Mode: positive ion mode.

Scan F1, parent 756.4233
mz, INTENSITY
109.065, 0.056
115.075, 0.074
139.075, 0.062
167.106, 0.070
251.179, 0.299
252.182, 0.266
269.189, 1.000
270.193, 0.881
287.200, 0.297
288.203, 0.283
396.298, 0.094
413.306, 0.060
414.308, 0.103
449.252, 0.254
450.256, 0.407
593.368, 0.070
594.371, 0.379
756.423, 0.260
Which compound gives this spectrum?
Neutral losses: C6H10O5 to 594.371. Ion formula C39H63O14+; adduct and structure open. What was isolated is the M+1 isotope of that ion. Observed at 277 s.

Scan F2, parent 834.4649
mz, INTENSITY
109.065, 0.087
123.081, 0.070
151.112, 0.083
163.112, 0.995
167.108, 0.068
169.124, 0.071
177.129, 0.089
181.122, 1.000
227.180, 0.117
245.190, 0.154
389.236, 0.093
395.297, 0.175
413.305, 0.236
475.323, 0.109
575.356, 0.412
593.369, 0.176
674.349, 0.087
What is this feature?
Small ions: 151.112 C10H15O+, 123.081 C8H11O+, 109.065 C7H9O+. Observed at 280 s.

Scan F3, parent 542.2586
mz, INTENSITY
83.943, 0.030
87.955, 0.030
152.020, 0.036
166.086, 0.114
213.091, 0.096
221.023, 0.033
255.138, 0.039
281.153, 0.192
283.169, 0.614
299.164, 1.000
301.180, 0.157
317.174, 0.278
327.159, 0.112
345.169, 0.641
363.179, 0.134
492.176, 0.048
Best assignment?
Assigned ions: 345.169 C20H25O5+, 299.164 C19H23O3+, 283.169 C19H23O2+. C26H40NO11+; most likely C26H36O11 as [M+NH4]+. No structure assigned. (p = 0.70). Observed at 284 s.

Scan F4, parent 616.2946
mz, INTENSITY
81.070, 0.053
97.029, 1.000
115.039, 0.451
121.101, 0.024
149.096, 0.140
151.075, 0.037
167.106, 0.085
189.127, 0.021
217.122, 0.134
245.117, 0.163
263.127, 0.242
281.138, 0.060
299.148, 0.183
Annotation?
Peaks explained: 299.148 C15H23O6+, 263.127 C15H19O4+, 245.117 C15H17O3+, 149.096 C10H13O+, 115.039 C5H7O3+, 97.029 C5H5O2+. Tentative composition C29H46NO13+. (p = 0.51). Observed at 285 s.

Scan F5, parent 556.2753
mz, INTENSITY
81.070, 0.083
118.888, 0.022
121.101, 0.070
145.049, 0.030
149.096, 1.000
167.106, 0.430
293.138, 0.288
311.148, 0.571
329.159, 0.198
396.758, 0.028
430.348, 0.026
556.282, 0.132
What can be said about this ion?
C27H42NO11+; most likely C27H38O11 as [M+NH4]+. No structure assigned. Class: Lignan glycosides. A better scan would help confirm this. (p = 0.92). Observed at 294 s.

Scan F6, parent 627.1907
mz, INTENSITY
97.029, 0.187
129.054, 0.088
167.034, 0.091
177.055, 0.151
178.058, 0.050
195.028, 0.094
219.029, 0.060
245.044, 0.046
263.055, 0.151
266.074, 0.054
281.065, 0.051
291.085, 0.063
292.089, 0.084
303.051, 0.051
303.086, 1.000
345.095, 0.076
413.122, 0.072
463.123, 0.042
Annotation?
Neutral losses: C12H20O10 to 303.086. C28H35O16+; most likely C28H34O16 as [M+H]+. No structure assigned. (p = 0.77). Observed at 295 s.

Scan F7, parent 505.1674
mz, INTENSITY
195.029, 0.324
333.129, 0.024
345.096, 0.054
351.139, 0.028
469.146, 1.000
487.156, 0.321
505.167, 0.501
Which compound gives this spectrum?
Neutral losses: H2O to 487.156, 2 H2O to 469.146. Main product ions: 487.156 C23H28NaO10+, 345.096 C18H17O7+, 195.029 C9H7O5+. Tentative composition C23H30NaO11+. (p = 0.65). Observed at 302 s.

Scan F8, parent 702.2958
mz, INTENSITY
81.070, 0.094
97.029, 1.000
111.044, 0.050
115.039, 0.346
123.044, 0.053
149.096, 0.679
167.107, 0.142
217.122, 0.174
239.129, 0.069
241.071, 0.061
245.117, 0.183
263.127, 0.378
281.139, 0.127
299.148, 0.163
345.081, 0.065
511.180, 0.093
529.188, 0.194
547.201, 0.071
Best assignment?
Peaks explained: 263.127 C15H19O4+, 245.117 C15H17O3+, 217.122 C14H17O2+, 149.096 C10H13O+, 115.039 C5H7O3+, 97.029 C5H5O2+. Tentative composition C32H48NO16+. (p = 0.78). Observed at 304 s.

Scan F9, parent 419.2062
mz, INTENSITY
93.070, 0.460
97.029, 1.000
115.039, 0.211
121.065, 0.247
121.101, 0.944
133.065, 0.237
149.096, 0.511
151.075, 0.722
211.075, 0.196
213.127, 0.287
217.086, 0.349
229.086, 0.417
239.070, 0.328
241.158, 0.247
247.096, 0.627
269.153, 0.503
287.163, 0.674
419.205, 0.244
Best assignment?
Neutral losses: C5H8O4 to 287.163. Tentative composition C23H31O7+. (p = 0.58). Observed at 305 s.

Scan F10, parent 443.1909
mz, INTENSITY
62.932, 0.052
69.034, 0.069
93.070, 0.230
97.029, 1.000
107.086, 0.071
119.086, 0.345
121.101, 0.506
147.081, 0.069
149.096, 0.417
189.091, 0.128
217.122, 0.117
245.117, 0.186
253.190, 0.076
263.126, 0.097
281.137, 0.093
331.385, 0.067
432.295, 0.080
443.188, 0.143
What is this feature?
Neutral losses: C12H20O10 to 119.086. Tentative composition C21H31O10+. (p = 0.82). Observed at 306 s.

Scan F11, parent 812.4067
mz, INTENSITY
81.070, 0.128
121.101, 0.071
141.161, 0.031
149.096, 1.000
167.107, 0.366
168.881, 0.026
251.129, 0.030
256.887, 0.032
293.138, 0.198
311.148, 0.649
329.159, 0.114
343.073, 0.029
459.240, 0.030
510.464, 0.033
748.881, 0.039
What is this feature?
Small ions: 121.101 C9H13+, 81.070 C6H9+. Observed at 307 s.

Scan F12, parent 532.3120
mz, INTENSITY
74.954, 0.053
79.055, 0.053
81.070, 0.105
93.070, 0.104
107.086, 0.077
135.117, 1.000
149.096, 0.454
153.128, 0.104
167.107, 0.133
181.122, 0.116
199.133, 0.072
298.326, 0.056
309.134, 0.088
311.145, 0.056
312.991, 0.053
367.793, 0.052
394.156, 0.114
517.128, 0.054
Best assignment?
C26H46NO10+; most likely C26H42O10 as [M+NH4]+. No structure assigned. Class: Prenol lipids. A better scan would help confirm this. (p = 0.86). Observed at 307 s.

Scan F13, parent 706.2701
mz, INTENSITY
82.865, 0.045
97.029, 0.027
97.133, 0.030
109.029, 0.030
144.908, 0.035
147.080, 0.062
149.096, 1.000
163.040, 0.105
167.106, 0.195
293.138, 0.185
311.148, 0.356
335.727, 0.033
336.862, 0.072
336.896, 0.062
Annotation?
Tentative composition C32H45NNaO15+. This ion alone may not settle the call. (p = 0.70). Observed at 308 s.

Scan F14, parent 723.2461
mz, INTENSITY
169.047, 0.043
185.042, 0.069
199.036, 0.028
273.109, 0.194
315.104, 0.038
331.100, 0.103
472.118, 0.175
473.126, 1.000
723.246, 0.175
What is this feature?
Main product ions: 473.126 C18H26NaO13+, 331.100 C12H20NaO9+, 273.109 C14H18NaO4+, 185.042 C6H10NaO5+, 169.047 C6H10NaO4+. C32H44NaO17+; most likely C32H44O17 as [M+Na]+. No structure assigned. (p = 0.85). Observed at 312 s.

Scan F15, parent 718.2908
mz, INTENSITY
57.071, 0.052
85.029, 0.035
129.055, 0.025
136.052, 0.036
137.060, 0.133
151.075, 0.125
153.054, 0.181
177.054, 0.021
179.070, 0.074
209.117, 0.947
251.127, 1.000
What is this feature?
C32H48NO17+; most likely C32H44O17 as [M+NH4]+. No structure assigned. (p = 0.86). Observed at 313 s.

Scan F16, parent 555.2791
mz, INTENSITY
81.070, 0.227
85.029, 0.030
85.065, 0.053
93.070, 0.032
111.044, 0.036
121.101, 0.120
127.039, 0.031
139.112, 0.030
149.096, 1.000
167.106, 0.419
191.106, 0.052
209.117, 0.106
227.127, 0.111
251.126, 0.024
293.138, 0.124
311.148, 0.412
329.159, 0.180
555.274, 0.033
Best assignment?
C28H43O11+; most likely C28H42O11 as [M+H]+. No structure assigned. Class: Saccharolipids. (p = 0.86). Observed at 314 s.
Candidates for C28H42O11 [M+H]+, with the chance of each: CC(C)(O)C1CC=C(C(=O)OCC2OC(OCCC=CCC3C(=O)CCC3CC(=O)O)C(O)C(O)C2O)CC1: 30% | other: 70%

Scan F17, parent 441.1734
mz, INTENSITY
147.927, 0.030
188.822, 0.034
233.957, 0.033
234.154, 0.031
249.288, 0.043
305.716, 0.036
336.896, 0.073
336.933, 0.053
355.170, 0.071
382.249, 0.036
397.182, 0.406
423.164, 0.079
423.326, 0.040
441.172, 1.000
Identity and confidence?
Neutral losses: H2O to 423.164, CO2 to 397.182. C19H30NaO10+; most likely C19H30O10 as [M+Na]+. No structure assigned. A better scan would help confirm this. (p = 0.93). Observed at 317 s.
Candidates for C19H30O10 [M+Na]+, with the chance of each: CC(C)C1=CC(OC2OC(COC(=O)CC(=O)O)C(O)C(O)C2O)C(C)(O)CC1: 15% | C=CC(C)(O)CCC=C(C)COC1OC(COC(=O)CC(=O)O)C(O)C(O)C1O (in silico): 4% | other: 81%

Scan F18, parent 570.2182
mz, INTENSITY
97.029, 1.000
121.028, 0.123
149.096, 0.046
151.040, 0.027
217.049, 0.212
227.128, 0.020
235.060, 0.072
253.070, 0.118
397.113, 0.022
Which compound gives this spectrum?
Fragments: 217.049 C12H9O4+, 97.029 C5H5O2+. Tentatively O=C(OCC1(O)COC(OC2C(Oc3ccc(CCO)cc3)OC(CO)C(O)C2O)C1O)c1ccc(O)cc1 or a related isomer (C26H32O13, [M+NH4]+). Class: Organooxygen compounds. (p = 0.52). Observed at 317 s.

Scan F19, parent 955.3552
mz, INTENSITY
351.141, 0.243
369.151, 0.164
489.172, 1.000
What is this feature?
Tentative composition C46H60NaO20+. (p = 0.54). Observed at 319 s.

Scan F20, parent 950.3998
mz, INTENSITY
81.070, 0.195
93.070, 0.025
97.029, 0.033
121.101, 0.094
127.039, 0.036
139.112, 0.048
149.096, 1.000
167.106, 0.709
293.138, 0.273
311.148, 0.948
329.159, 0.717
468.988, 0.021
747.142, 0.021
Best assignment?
C46H64NO20+; most likely C23H30O10 as [2M+NH4]+. No structure assigned. Class: Saccharolipids. This ion alone may not settle the call. (p = 0.88). Observed at 319 s.

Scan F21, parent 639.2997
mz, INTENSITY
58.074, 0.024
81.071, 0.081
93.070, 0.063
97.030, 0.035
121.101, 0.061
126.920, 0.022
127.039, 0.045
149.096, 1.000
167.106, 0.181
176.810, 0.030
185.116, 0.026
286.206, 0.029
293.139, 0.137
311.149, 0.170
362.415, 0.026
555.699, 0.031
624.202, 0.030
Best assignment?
Tentative composition C32H47O13+. (p = 0.74). Observed at 320 s.

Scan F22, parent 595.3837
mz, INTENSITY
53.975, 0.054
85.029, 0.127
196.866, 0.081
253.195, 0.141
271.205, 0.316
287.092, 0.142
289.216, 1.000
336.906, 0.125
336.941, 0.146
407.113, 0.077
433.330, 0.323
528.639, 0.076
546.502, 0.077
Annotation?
Neutral losses: C6H10O5 to 433.330. Fragment formulas: 433.330 C27H45O4+, 289.216 C19H29O2+, 287.092 C16H15O5+, 271.205 C19H27O+, 253.195 C19H25+, 85.029 C4H5O2+. C33H55O9+; most likely C33H54O9 as [M+H]+. No structure assigned. Class: Steroids and steroid derivatives. (p = 0.84). Observed at 322 s.

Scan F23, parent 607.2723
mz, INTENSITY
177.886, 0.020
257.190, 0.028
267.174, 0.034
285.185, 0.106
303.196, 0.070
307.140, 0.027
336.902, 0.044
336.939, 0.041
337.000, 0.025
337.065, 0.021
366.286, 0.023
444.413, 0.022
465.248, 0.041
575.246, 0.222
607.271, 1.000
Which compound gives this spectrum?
Neutral losses: CH4O to 575.246. Fragment formulas: 575.246 C28H40NaO11+, 285.185 C19H25O2+. Tentative composition C29H44NaO12+. (p = 0.79). Observed at 326 s.

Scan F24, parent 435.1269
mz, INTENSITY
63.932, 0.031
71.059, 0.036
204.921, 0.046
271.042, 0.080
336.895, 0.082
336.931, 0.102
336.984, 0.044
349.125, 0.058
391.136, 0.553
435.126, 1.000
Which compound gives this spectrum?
Neutral losses: CO2 to 391.136, C3H2O3 to 349.125. Tentative composition C19H24NaO10+. A better scan would help confirm this. (p = 0.70). Observed at 328 s.
Candidates for C19H24O10 [M+Na]+, with the chance of each: C=CCc1ccc(OC2OC(COC(=O)CC(=O)O)C(O)C(O)C2O)c(OC)c1: 24% | other: 76%

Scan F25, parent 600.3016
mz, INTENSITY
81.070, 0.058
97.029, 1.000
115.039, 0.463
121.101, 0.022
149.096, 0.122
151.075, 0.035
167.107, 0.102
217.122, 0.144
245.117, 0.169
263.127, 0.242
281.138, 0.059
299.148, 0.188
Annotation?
Main product ions: 299.148 C15H23O6+, 263.127 C15H19O4+, 245.117 C15H17O3+, 217.122 C14H17O2+, 115.039 C5H7O3+, 97.029 C5H5O2+. Tentative composition C29H46NO12+. (p = 0.51). Observed at 331 s.

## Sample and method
Organism or sample type: Salvia apiana
Acquired on: Orbitrap Fusion
Sample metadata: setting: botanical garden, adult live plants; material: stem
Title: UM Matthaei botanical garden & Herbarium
Tags: Plant peptides
MassIVE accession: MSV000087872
